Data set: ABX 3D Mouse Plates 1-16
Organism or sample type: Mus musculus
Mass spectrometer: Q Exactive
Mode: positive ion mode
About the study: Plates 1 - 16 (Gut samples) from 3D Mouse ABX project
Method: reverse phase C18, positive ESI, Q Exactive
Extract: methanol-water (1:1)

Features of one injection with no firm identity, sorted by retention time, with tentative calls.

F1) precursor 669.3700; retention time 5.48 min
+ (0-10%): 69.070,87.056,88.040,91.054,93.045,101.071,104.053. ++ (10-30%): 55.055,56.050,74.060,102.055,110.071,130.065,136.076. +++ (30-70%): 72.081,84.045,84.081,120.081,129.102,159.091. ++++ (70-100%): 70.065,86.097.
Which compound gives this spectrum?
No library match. Tentative formulas, best first: C32H53N4O11+ (score 0.11, explains 98%). By mass alone: 159.091 C10H11N2+, 136.076 C8H10NO+, 130.065 C9H8N+, 129.102 C6H13N2O+, 120.081 C8H10N+, 110.071 C5H8N3+, 102.055 C4H8NO2+, 101.071 C4H9N2O+, 88.040 C3H6NO2+, 86.097 C5H12N+, 84.081 C5H10N+, 84.045 C4H6NO+, 74.060 C3H8NO+, 72.081 C4H10N+, 70.065 C4H8N+, 69.070 C5H9+, 56.050 C3H6N+, 55.055 C4H7+. Often a marker: 159.091 (tryptophan immonium), 136.076 (tyrosine immonium), 130.065 (indole methylene); isomers are possible.

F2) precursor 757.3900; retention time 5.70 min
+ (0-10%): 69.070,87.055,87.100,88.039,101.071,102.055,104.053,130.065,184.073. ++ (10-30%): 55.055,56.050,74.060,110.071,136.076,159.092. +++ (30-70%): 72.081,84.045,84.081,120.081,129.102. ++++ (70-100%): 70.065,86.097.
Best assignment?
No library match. No confident formula. By mass alone: 159.092 C10H11N2+, 136.076 C8H10NO+, 130.065 C9H8N+, 129.102 C6H13N2O+, 120.081 C8H10N+, 110.071 C5H8N3+, 102.055 C4H8NO2+, 101.071 C4H9N2O+, 88.039 C3H6NO2+, 86.097 C5H12N+, 84.081 C5H10N+, 84.045 C4H6NO+, 74.060 C3H8NO+, 72.081 C4H10N+, 70.065 C4H8N+, 69.070 C5H9+, 56.050 C3H6N+, 55.055 C4H7+. Often a marker: 159.092 (tryptophan immonium), 136.076 (tyrosine immonium), 120.081 (phenylalanine immonium); isomers are possible.

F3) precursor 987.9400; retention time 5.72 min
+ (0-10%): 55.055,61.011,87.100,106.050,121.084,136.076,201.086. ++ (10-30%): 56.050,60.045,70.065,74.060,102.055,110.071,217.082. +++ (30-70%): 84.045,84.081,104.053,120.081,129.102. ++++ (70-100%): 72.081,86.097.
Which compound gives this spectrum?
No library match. No confident formula. By mass alone: 129.102 C6H13N2O+, 120.081 C8H10N+, 110.071 C5H8N3+, 106.050 C3H8NO3+, 102.055 C4H8NO2+, 86.097 C5H12N+, 84.081 C5H10N+, 84.045 C4H6NO+, 74.060 C3H8NO+, 72.081 C4H10N+, 70.065 C4H8N+, 60.045 C2H6NO+, 56.050 C3H6N+, 55.055 C4H7+. Often a marker: 120.081 (phenylalanine immonium), 110.071 (histidine immonium), 86.097 (leucine or isoleucine immonium); isomers are possible.

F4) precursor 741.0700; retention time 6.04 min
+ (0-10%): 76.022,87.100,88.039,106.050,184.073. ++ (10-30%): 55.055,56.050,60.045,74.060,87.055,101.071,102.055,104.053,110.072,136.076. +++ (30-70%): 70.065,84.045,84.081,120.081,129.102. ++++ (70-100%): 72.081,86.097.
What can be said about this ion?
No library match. No confident formula. By mass alone: 136.076 C8H10NO+, 129.102 C6H13N2O+, 120.081 C8H10N+, 110.072 C5H8N3+, 106.050 C3H8NO3+, 102.055 C4H8NO2+, 101.071 C4H9N2O+, 88.039 C3H6NO2+, 87.055 C3H7N2O+, 86.097 C5H12N+, 84.081 C5H10N+, 84.045 C4H6NO+, 74.060 C3H8NO+, 72.081 C4H10N+, 70.065 C4H8N+, 60.045 C2H6NO+, 56.050 C3H6N+, 55.055 C4H7+. Often a marker: 120.081 (phenylalanine immonium), 110.072 (histidine immonium), 84.081 (lysine or pipecolate immonium); isomers are possible.

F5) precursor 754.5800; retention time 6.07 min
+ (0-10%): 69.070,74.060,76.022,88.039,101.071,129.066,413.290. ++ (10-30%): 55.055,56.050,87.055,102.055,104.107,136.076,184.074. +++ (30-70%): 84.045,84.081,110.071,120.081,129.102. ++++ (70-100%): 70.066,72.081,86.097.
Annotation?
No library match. No confident formula. By mass alone: 136.076 C8H10NO+, 129.102 C6H13N2O+, 120.081 C8H10N+, 110.071 C5H8N3+, 104.107 C5H14NO+, 102.055 C4H8NO2+, 87.055 C3H7N2O+, 86.097 C5H12N+, 84.081 C5H10N+, 84.045 C4H6NO+, 74.060 C3H8NO+, 72.081 C4H10N+, 70.066 C4H8N+, 69.070 C5H9+, 56.050 C3H6N+, 55.055 C4H7+. Often a marker: 120.081 (phenylalanine immonium), 110.071 (histidine immonium), 84.081 (lysine or pipecolate immonium); isomers are possible.

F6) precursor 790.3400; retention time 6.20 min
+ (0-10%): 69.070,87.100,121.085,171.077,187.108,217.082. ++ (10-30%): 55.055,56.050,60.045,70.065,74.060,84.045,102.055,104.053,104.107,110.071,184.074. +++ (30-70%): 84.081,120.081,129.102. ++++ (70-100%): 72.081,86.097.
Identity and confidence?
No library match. No confident formula. By mass alone: 129.102 C6H13N2O+, 120.081 C8H10N+, 110.071 C5H8N3+, 104.107 C5H14NO+, 102.055 C4H8NO2+, 86.097 C5H12N+, 84.081 C5H10N+, 84.045 C4H6NO+, 74.060 C3H8NO+, 72.081 C4H10N+, 70.065 C4H8N+, 69.070 C5H9+, 60.045 C2H6NO+, 56.050 C3H6N+, 55.055 C4H7+. Often a marker: 120.081 (phenylalanine immonium), 104.107 (choline), 84.081 (lysine or pipecolate immonium); isomers are possible.

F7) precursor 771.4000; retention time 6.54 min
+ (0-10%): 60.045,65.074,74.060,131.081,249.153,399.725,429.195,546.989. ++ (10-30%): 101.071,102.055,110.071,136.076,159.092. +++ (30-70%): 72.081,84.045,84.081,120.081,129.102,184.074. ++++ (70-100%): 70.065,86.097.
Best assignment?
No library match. No confident formula. By mass alone: 159.092 C10H11N2+, 136.076 C8H10NO+, 129.102 C6H13N2O+, 120.081 C8H10N+, 110.071 C5H8N3+, 102.055 C4H8NO2+, 101.071 C4H9N2O+, 86.097 C5H12N+, 84.081 C5H10N+, 84.045 C4H6NO+, 74.060 C3H8NO+, 72.081 C4H10N+, 70.065 C4H8N+, 60.045 C2H6NO+. Often a marker: 120.081 (phenylalanine immonium), 110.071 (histidine immonium), 84.081 (lysine or pipecolate immonium); isomers are possible.

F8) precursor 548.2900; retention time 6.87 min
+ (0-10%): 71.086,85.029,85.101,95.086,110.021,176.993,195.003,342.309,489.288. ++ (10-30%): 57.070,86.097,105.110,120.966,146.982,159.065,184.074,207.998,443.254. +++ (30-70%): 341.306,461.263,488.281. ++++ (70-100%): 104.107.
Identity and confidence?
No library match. Tentative formulas, best first: C26H46NO9S+ (score 0.09, explains 80%). By mass alone: 104.107 C5H14NO+, 86.097 C5H12N+, 85.101 C6H13+, 85.029 C4H5O2+, 71.086 C5H11+, 57.070 C4H9+. Often a marker: 104.107 (choline); isomers are possible.

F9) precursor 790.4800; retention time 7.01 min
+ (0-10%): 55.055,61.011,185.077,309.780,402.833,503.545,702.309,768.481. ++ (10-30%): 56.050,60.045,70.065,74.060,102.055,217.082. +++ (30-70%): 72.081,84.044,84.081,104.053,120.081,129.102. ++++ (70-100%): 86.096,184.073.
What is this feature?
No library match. No confident formula. By mass alone: 129.102 C6H13N2O+, 120.081 C8H10N+, 102.055 C4H8NO2+, 86.096 C5H12N+, 84.081 C5H10N+, 84.044 C4H6NO+, 74.060 C3H8NO+, 72.081 C4H10N+, 70.065 C4H8N+, 60.045 C2H6NO+, 56.050 C3H6N+, 55.055 C4H7+. Often a marker: 120.081 (phenylalanine immonium), 84.081 (lysine or pipecolate immonium), 84.044 (glutamate or glutamine fragment); isomers are possible.

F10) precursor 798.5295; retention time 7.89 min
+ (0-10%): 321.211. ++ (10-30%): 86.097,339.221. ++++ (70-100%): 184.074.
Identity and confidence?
Tentative composition C43H77NO10P+. Class: Glycerophospholipids.
Annotated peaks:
- 86.097 C5H12N+
- 184.074 C5H15NO4P+
- 339.221 C22H29NO2+•
